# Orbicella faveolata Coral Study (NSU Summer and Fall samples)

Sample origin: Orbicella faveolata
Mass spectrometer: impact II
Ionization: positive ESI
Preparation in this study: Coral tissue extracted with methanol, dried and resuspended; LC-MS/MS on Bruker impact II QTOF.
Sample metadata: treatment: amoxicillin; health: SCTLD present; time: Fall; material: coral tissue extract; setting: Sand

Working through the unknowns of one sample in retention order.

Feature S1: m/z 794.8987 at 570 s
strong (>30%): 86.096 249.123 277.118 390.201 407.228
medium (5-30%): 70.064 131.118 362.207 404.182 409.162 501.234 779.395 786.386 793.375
Small ions: 86.096 C5H12N+, 70.064 C4H8N+. Commonly read as 86.096 (leucine or isoleucine immonium), 70.064 (proline immonium), though other structures fit.

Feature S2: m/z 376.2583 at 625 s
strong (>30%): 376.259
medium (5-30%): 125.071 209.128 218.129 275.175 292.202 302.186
[M+H]+ of C21H33N3O3; best candidate, uncertain: CC(C)(C)C(=O)Nc1cc(NC(=O)C(C)(C)C)cc(NC(=O)C(C)(C)C)c1.
Candidates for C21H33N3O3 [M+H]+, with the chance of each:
  CC(C)(C)C(=O)Nc1cc(NC(=O)C(C)(C)C)cc(NC(=O)C(C)(C)C)c1 0.68
  other 0.32
Annotated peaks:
  125.071 C6H9N2O+
  209.128 C11H17N2O2+
  218.129 C12H16N3O+
  275.175 C16H23N2O2+
  292.202 C16H26N3O2+ (loss of C5H8O)
  302.186 C17H24N3O2+ (loss of C4H10O)
  376.259 precursor

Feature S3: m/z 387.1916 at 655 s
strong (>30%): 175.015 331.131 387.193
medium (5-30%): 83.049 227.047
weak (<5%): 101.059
Ion formula probably C21H27N2O5+. This scan alone may not settle the call.

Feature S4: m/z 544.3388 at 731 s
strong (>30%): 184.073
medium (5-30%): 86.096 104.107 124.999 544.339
Likely the lipid LPC 20:4 (C28H50NO7P, [M+H]+).
Annotated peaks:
  86.096 C5H12N+
  104.107 C5H14NO+
  124.999 C2H6O4P+
  544.339 precursor

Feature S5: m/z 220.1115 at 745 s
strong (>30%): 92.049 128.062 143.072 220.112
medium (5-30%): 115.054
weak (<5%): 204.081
[M+H]+ of C16H13N, probably N-phenyl-2H-naphthalen-1-imine, C1=Cc2ccccc2C(=Nc2ccccc2)C1.
Candidates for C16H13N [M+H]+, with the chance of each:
  N-phenyl-2H-naphthalen-1-imine, C1=Cc2ccccc2C(=Nc2ccccc2)C1 0.72
  N-phenyl-1H-naphthalen-2-imine, C1=Cc2ccccc2CC1=Nc1ccccc1 0.06
  other 0.22
Annotated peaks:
  92.049 C6H6N+
  115.054 C9H7+
  128.062 C10H8+•
  143.072 C10H9N+•
  204.081 C15H10N+ (loss of CH4)
  220.112 precursor

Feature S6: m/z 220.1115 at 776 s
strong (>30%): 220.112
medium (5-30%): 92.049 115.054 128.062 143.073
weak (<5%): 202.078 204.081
[M+H]+ of C16H13N, probably N-phenyl-2H-naphthalen-1-imine, C1=Cc2ccccc2C(=Nc2ccccc2)C1.
Candidates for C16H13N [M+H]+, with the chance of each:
  N-phenyl-2H-naphthalen-1-imine, C1=Cc2ccccc2C(=Nc2ccccc2)C1 0.72
  N-phenyl-1H-naphthalen-2-imine, C1=Cc2ccccc2CC1=Nc1ccccc1 0.06
  other 0.22
Annotated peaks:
  92.049 C6H6N+
  115.054 C9H7+
  128.062 C10H8+•
  143.073 C10H9N+•
  204.081 C15H10N+ (loss of CH4)
  220.112 precursor

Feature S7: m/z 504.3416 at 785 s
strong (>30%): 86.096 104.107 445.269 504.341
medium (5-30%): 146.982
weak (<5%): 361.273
Tentatively the lipid LPC O-16:0 (C24H52NO6P, [M+Na]+).
Annotated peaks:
  86.096 C5H12N+
  104.107 C5H14NO+
  146.982 C2H5NaO4P+
  445.269 C21H43NaO6P+ (loss of C3H9N)
  504.341 precursor

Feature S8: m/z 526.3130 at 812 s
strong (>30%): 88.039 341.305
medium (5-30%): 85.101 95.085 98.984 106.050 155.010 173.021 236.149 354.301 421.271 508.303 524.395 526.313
Tentatively the lipid LPS 18:0 (C24H48NO9P, [M+H]+).
Annotated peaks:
  85.101 C6H13+
  88.039 C3H6NO2+
  95.085 C7H11+
  98.984 H4O4P+
  106.050 C3H8NO3+
  155.010 C3H8O5P+
  173.021 C3H10O6P+
  236.149 C10H22NO5+
  341.305 C21H41O3+
  354.301 C21H40NO3+
  421.271 C21H42O6P+
  508.303 C24H47NO8P+ (loss of H2O)
  526.313 precursor

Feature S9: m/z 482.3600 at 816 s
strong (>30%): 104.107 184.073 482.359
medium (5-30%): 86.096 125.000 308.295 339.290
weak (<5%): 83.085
Likely the lipid LPC O-16:0 (C24H52NO6P, [M+H]+).
Annotated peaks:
  86.096 C5H12N+
  104.107 C5H14NO+
  125.000 C2H6O4P+
  339.290 C21H39O3+
  482.359 precursor

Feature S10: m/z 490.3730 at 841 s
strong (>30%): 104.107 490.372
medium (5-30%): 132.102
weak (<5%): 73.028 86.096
Likely LDGCC 16:0, CCCCCCCCCCCCCCCC(=O)OCC(O)COC(OCC[N+](C)(C)C)C(=O)[O-] or a close isomer (C26H51NO7, [M+H]+).
Candidates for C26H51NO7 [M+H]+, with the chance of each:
  LDGCC 16:0, CCCCCCCCCCCCCCCC(=O)OCC(O)COC(OCC[N+](C)(C)C)C(=O)[O-] 0.84
  other 0.16
Annotated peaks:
  86.096 C5H12N+
  104.107 C5H14NO+
  132.102 C6H14NO2+
  490.372 precursor

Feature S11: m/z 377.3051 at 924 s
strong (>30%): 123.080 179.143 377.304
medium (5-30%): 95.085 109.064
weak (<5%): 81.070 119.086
Likely formula C24H40O3 ([M+H]+, ion C24H41O3+).
Candidates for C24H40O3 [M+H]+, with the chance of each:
  CCCCCc1oc(C=CCCCCCCCCCCC(=O)O)c(C)c1C (in silico) 0.14
  other 0.86
Annotated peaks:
  95.085 C7H11+
  109.064 C7H9O+
  119.086 C9H11+
  123.080 C8H11O+
  179.143 C12H19O+
  377.304 precursor

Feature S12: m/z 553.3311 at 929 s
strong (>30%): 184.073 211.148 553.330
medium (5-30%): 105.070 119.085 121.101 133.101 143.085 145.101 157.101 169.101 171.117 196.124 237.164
Candidate ion formulas, none certain: C37H45O4+ 0.51. If right, neutral C37H44O4, [M+H]+. Assuming C37H45O4+: assigned ions: 237.164 C18H21+, 211.148 C16H19+, 171.117 C13H15+, 169.101 C13H13+, 157.101 C12H13+, 145.101 C11H13+, 143.085 C11H11+, 133.101 C10H13+, 121.101 C9H13+, 119.085 C9H11+, 105.070 C8H9+.

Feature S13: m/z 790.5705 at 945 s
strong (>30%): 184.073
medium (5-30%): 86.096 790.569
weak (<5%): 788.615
Ion formula probably C46H81NO7P+.
Annotated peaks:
  86.096 C5H12N+
  790.569 precursor

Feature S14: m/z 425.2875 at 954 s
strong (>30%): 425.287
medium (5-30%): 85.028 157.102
Ion formula probably C22H42NaO6+. This ion alone may not settle the call.
Annotated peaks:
  85.028 C4H5O2+
  425.287 precursor

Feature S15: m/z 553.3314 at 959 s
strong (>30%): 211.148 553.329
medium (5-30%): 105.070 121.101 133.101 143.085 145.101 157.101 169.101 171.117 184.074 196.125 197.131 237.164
Small ions: 171.117 C13H15+, 169.101 C13H13+, 157.101 C12H13+, 145.101 C11H13+, 143.085 C11H11+, 133.101 C10H13+, 121.101 C9H13+, 105.070 C8H9+. Candidate ion formulas, none certain: C37H45O4+ 0.16.

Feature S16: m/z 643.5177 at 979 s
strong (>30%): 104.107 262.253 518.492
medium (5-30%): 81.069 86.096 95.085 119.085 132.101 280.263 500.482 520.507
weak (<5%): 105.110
Ion formula probably C36H72N2O5P+. This scan alone may not settle the call.
Candidates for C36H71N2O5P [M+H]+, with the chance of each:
  CCCCCCCCCC=CCCC=CC(O)C(COP(=O)(O)CCN)NC(=O)CCCCCCCCCCCCCCC 0.30
  other 0.70
Annotated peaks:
  81.069 C6H9+
  86.096 C5H12N+
  95.085 C7H11+
  104.107 C5H14NO+
  119.085 C9H11+
  132.101 C6H14NO2+
  262.253 C18H32N+
  280.263 C18H34NO+
  500.482 C34H62NO+
  518.492 C34H64NO2+
  520.507 C34H66NO2+

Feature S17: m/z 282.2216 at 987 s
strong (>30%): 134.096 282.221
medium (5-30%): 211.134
Likely formula C20H27N ([M+H]+, ion C20H28N+). This scan alone may not settle the call.
Annotated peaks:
  134.096 C9H12N+
  211.134 C15H17N+•
  282.221 precursor

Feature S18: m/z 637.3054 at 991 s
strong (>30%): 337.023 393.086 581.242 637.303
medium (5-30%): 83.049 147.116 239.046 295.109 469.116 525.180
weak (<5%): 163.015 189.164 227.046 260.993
[M+H]+ of C33H50O8P2; best candidate, uncertain: CC(C)(C)c1ccc(OP2(=O)OCC3(CO2)COP(=O)(Oc2ccc(C(C)(C)C)cc2C(C)(C)C)OC3)c(C(C)(C)C)c1.
Candidates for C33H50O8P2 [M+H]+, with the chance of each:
  CC(C)(C)c1ccc(OP2(=O)OCC3(CO2)COP(=O)(Oc2ccc(C(C)(C)C)cc2C(C)(C)C)OC3)c(C(C)(C)C)c1 0.63
  other 0.37
Annotated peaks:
  83.049 C5H7O+
  147.116 C11H15+
  163.015 C5H8O4P+
  239.046 C11H12O4P+
  393.086 C15H23O8P2+
  469.116 C21H27O8P2+
  525.180 C25H35O8P2+
  581.242 C29H43O8P2+ (loss of C4H8)
  637.303 precursor

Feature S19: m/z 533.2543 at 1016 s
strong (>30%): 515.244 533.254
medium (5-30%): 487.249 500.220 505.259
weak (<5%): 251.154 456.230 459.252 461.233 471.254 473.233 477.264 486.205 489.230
Likely formula C33H32N4O3 ([M+H]+, ion C33H33N4O3+). Likely class: Tetrapyrroles and derivatives.
Annotated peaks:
  471.254 C32H31N4+ (loss of CH2O3)
  487.249 C32H31N4O+ (loss of CH2O2)
  500.220 C32H28N4O2+•
  505.259 C32H33N4O2+ (loss of CO)
  515.244 C33H31N4O2+ (loss of H2O)
  533.254 precursor

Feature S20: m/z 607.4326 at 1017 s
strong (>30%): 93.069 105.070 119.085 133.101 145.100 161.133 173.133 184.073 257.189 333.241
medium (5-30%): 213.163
Candidate ion formulas, none certain: C32H64O8P+ 0.63; C39H59O5+ 0.21. If right, neutral C32H63O8P, [M+H]+. Assuming C32H64O8P+: fragment formulas: 333.241 C21H33O3+, 257.189 C18H25O+, 213.163 C16H21+, 173.133 C13H17+, 161.133 C12H17+, 145.100 C11H13+, 133.101 C10H13+, 119.085 C9H11+, 105.070 C8H9+, 93.069 C7H9+.

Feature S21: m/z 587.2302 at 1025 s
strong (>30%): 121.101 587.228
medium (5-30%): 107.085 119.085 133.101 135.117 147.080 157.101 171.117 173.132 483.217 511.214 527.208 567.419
Ion formula probably C35H31N4O5+. This scan alone may not settle the call.
Candidates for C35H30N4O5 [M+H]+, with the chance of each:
  C=CC1=C(C)c2cc3[nH]c(c(C=CC(=O)O)c3C)c3c4nc(cc5[nH]c(cc1n2)c(C)c5C=C)C(C)=C4C(=O)C3C(=O)OC 0.23
  other 0.77
Annotated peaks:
  107.085 C8H11+
  119.085 C9H11+
  121.101 C9H13+
  133.101 C10H13+
  135.117 C10H15+
  147.080 C10H11O+
  157.101 C12H13+
  171.117 C13H15+
  173.132 C13H17+
  511.214 C33H27N4O2+ (loss of C2H4O3)
  527.208 C33H27N4O3+ (loss of C2H4O2)
  587.228 precursor

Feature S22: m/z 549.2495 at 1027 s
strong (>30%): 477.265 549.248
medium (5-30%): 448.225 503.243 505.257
Likely formula C33H32N4O4 ([M+H]+, ion C33H33N4O4+). This scan alone may not settle the call.
Candidates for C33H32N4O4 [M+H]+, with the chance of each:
  C=Cc1c(C)c2cc3nc4c5c6nc(cc7[nH]c(cc1[nH]2)c(C)c7CC)C(C)=C6C(=O)OC5(O)C(=O)CCC4C3C 0.29
  C=CC1=C(C)c2cc3[nH]c(c4c5[nH]c(cc6nc(cc1n2)C(C)=C6CC)c(C)c5C(=O)OC4=O)C(CCC=O)C3C (in silico) 0.03
  other 0.68
Annotated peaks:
  448.225 C31H30NO2+
  477.265 C31H33N4O+ (loss of C2O3)
  503.243 C32H31N4O2+ (loss of CH2O2)
  505.257 C32H33N4O2+ (loss of CO2)
  549.248 precursor

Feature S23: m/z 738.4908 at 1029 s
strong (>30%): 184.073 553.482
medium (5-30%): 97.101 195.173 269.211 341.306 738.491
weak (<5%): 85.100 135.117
Small ions: 97.101 C7H13+. Candidate ion formulas, none certain: C37H73NO11P+ 0.20.

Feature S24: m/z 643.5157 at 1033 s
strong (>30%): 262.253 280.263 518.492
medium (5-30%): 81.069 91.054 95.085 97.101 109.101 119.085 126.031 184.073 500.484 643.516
Likely formula C36H71N2O5P ([M+H]+, ion C36H72N2O5P+).
Candidates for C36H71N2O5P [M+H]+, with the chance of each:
  CCCCCCCCCC=CCCC=CC(O)C(COP(=O)(O)CCN)NC(=O)CCCCCCCCCCCCCCC 0.57
  other 0.43
Annotated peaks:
  81.069 C6H9+
  91.054 C7H7+
  95.085 C7H11+
  97.101 C7H13+
  109.101 C8H13+
  119.085 C9H11+
  126.031 C2H9NO3P+
  262.253 C18H32N+
  280.263 C18H34NO+
  500.484 C34H62NO+
  518.492 C34H64NO2+
  643.516 precursor

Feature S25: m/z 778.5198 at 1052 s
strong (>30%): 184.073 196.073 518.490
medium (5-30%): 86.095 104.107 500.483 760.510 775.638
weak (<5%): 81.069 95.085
Losses from the precursor: H2O to 760.510. Small ions: 104.107 C5H14NO+, 86.095 C5H12N+.

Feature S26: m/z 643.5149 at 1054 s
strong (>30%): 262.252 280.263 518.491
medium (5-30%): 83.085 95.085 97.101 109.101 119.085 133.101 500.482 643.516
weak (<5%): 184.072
Likely formula C36H71N2O5P ([M+H]+, ion C36H72N2O5P+).
Candidates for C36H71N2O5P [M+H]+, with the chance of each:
  CCCCCCCCCC=CCCC=CC(O)C(COP(=O)(O)CCN)NC(=O)CCCCCCCCCCCCCCC 0.57
  other 0.43
Annotated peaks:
  83.085 C6H11+
  95.085 C7H11+
  97.101 C7H13+
  109.101 C8H13+
  119.085 C9H11+
  133.101 C10H13+
  262.252 C18H32N+
  280.263 C18H34NO+
  500.482 C34H62NO+
  518.491 C34H64NO2+
  643.516 precursor

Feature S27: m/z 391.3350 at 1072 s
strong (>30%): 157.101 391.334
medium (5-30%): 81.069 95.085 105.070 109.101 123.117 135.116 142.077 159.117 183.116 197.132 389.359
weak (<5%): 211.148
Candidate ion formulas, none certain: C29H43+ 0.86. Assuming C29H43+: assigned ions: 211.148 C16H19+, 197.132 C15H17+, 183.116 C14H15+, 159.117 C12H15+, 157.101 C12H13+, 135.116 C10H15+, 123.117 C9H15+, 109.101 C8H13+, 105.070 C8H9+, 95.085 C7H11+, 81.069 C6H9+.

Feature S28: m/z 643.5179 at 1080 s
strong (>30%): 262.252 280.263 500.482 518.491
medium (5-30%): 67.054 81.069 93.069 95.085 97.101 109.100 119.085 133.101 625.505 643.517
Likely formula C36H71N2O5P ([M+H]+, ion C36H72N2O5P+).
Candidates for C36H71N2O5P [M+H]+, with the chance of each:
  CCCCCCCCCC=CCCC=CC(O)C(COP(=O)(O)CCN)NC(=O)CCCCCCCCCCCCCCC 0.57
  other 0.43
Annotated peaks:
  67.054 C5H7+
  81.069 C6H9+
  93.069 C7H9+
  95.085 C7H11+
  97.101 C7H13+
  109.100 C8H13+
  119.085 C9H11+
  133.101 C10H13+
  262.252 C18H32N+
  280.263 C18H34NO+
  500.482 C34H62NO+
  518.491 C34H64NO2+
  625.505 C36H70N2O4P+ (loss of H2O)
  643.517 precursor

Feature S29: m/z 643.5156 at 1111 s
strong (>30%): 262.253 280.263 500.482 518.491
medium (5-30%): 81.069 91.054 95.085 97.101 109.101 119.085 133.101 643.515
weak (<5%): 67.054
Likely formula C36H71N2O5P ([M+H]+, ion C36H72N2O5P+).
Candidates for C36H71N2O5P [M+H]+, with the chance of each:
  CCCCCCCCCC=CCCC=CC(O)C(COP(=O)(O)CCN)NC(=O)CCCCCCCCCCCCCCC 0.57
  other 0.43
Annotated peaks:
  81.069 C6H9+
  91.054 C7H7+
  95.085 C7H11+
  97.101 C7H13+
  109.101 C8H13+
  119.085 C9H11+
  133.101 C10H13+
  262.253 C18H32N+
  280.263 C18H34NO+
  500.482 C34H62NO+
  518.491 C34H64NO2+
  643.515 precursor
